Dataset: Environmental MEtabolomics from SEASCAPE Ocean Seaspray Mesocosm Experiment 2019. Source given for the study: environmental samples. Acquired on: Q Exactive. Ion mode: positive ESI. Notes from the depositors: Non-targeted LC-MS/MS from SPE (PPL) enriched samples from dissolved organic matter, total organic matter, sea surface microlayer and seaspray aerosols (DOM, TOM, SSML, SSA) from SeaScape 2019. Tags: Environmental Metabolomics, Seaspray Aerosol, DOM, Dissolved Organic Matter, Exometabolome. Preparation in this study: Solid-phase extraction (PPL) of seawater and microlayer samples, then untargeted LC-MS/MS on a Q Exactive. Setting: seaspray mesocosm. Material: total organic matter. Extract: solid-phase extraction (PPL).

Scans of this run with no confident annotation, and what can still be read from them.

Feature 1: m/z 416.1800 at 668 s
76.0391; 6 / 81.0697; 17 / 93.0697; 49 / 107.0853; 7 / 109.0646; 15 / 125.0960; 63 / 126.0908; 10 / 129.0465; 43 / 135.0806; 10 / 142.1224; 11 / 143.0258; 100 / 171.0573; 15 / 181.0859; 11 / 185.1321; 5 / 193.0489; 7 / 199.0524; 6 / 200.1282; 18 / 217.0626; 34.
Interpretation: Small ions: 142.1224 C8H16NO+, 135.0806 C9H11O+, 125.0960 C8H13O+, 109.0646 C7H9O+, 107.0853 C8H11+, 93.0697 C7H9+, 81.0697 C6H9+, 76.0391 C2H6NO2+. Formula: undetermined. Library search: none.

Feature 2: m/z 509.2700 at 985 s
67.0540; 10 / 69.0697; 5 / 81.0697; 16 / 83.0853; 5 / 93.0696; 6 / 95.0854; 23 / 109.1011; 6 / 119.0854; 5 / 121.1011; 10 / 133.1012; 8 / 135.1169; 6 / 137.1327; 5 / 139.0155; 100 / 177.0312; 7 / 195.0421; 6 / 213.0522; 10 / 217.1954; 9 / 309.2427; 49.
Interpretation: Small ions: 137.1327 C10H17+, 135.1169 C10H15+, 133.1012 C10H13+, 121.1011 C9H13+, 109.1011 C8H13+, 95.0854 C7H11+, 93.0696 C7H9+, 81.0697 C6H9+, 67.0540 C5H7+. Formula: undetermined. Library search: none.

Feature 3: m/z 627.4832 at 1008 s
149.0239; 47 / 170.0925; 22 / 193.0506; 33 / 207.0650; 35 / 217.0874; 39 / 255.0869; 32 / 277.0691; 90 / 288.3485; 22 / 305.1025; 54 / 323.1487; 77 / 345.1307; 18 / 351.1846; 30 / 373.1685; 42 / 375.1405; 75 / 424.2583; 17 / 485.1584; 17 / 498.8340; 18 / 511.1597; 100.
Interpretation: Small ions: 170.0925 C7H12N3O2+. Formula: undetermined. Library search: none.
